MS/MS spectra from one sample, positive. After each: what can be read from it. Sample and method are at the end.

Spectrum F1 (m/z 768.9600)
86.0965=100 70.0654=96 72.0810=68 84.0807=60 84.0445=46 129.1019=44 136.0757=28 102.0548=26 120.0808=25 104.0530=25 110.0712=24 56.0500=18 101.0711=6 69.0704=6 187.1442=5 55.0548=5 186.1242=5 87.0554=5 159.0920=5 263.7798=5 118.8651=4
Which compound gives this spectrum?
Fragments with one fitting formula: 136.0757 C8H10NO+, 129.1019 C6H13N2O+, 120.0808 C8H10N+, 110.0712 C5H8N3+, 102.0548 C4H8NO2+, 101.0711 C4H9N2O+, 86.0965 C5H12N+, 84.0807 C5H10N+, 84.0445 C4H6NO+, 72.0810 C4H10N+, 70.0654 C4H8N+, 69.0704 C5H9+, 56.0500 C3H6N+, 55.0548 C4H7+. Possible markers: 136.0757 (tyrosine immonium), 120.0808 (phenylalanine immonium), 110.0712 (histidine immonium). RT 5.3 min.

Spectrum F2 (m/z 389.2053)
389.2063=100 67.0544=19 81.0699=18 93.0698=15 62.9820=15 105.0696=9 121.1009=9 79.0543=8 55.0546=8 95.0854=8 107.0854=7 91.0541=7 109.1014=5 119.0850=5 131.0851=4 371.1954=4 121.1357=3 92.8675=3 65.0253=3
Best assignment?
Losses from the precursor: H2O to 371.1954. Candidate ion formulas, none certain: C21H29N2O5+ (85% of fragment height). Top candidate: [M+H]+ of C21H28N2O5. Under C21H29N2O5+: main product ions: 371.1954 C21H27N2O4+, 131.0851 C10H11+, 121.1009 C9H13+, 119.0850 C9H11+, 109.1014 C8H13+, 107.0854 C8H11+, 105.0696 C8H9+, 95.0854 C7H11+, 93.0698 C7H9+, 91.0541 C7H7+, 81.0699 C6H9+, 79.0543 C6H7+, 67.0544 C5H7+, 55.0546 C4H7+. RT 6.6 min.

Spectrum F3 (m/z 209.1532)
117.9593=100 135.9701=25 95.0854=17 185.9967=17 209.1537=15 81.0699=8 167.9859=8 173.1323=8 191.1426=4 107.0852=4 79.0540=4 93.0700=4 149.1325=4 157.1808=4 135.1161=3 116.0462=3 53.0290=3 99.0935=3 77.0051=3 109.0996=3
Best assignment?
Best ion formula, uncertain: C13H21O2+. Much of the strong signal is not assigned to this ion. RT 8.3 min.

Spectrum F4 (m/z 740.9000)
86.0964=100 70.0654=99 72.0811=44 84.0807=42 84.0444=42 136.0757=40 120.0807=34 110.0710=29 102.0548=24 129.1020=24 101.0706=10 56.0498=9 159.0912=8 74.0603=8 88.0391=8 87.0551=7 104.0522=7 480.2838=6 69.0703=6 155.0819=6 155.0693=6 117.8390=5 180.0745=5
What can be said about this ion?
Fragments with one fitting formula: 159.0912 C10H11N2+, 136.0757 C8H10NO+, 129.1020 C6H13N2O+, 120.0807 C8H10N+, 110.0710 C5H8N3+, 102.0548 C4H8NO2+, 101.0706 C4H9N2O+, 88.0391 C3H6NO2+, 87.0551 C3H7N2O+, 86.0964 C5H12N+, 84.0807 C5H10N+, 84.0444 C4H6NO+, 74.0603 C3H8NO+, 72.0811 C4H10N+, 70.0654 C4H8N+, 69.0703 C5H9+, 56.0498 C3H6N+. Possible markers: 136.0757 (tyrosine immonium), 120.0807 (phenylalanine immonium), 110.0710 (histidine immonium). RT 5.3 min.

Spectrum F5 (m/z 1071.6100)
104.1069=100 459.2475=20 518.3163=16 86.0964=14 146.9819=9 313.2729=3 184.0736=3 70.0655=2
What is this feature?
Fragments with one fitting formula: 104.1069 C5H14NO+, 86.0964 C5H12N+. Possible markers: 104.1069 (choline). RT 6.2 min.

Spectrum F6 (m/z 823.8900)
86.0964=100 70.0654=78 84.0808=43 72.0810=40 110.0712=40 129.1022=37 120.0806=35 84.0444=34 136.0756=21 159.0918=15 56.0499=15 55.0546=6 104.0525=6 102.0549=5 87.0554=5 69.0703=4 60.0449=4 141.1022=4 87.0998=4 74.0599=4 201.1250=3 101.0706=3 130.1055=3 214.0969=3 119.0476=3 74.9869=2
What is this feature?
Fragments with one fitting formula: 159.0918 C10H11N2+, 136.0756 C8H10NO+, 129.1022 C6H13N2O+, 120.0806 C8H10N+, 110.0712 C5H8N3+, 102.0549 C4H8NO2+, 86.0964 C5H12N+, 84.0808 C5H10N+, 84.0444 C4H6NO+, 72.0810 C4H10N+, 70.0654 C4H8N+, 56.0499 C3H6N+, 55.0546 C4H7+. Possible markers: 159.0918 (tryptophan immonium), 136.0756 (tyrosine immonium), 120.0806 (phenylalanine immonium). RT 5.3 min.

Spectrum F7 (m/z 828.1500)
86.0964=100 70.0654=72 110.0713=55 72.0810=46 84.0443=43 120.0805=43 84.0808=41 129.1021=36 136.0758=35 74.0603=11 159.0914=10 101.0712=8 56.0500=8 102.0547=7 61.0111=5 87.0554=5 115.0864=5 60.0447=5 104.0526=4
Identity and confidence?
Fragments with one fitting formula: 159.0914 C10H11N2+, 136.0758 C8H10NO+, 129.1021 C6H13N2O+, 120.0805 C8H10N+, 110.0713 C5H8N3+, 102.0547 C4H8NO2+, 101.0712 C4H9N2O+, 87.0554 C3H7N2O+, 86.0964 C5H12N+, 84.0808 C5H10N+, 84.0443 C4H6NO+, 74.0603 C3H8NO+, 72.0810 C4H10N+, 70.0654 C4H8N+, 56.0500 C3H6N+. Possible markers: 136.0758 (tyrosine immonium), 120.0805 (phenylalanine immonium), 110.0713 (histidine immonium). RT 5.9 min.

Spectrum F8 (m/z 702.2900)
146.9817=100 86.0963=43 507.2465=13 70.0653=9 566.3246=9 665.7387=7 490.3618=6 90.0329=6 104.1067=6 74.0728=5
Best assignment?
Fragments with one fitting formula: 104.1067 C5H14NO+, 86.0963 C5H12N+, 70.0653 C4H8N+. Possible markers: 86.0963 (leucine or isoleucine immonium). RT 6.0 min.

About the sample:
Source: Mus musculus
Instrument: Q Exactive
Preparation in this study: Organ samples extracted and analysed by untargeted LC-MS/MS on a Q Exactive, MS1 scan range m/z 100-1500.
Sex: female
Material: spleen
Data set: ABX 3D Mouse Plates 22-28
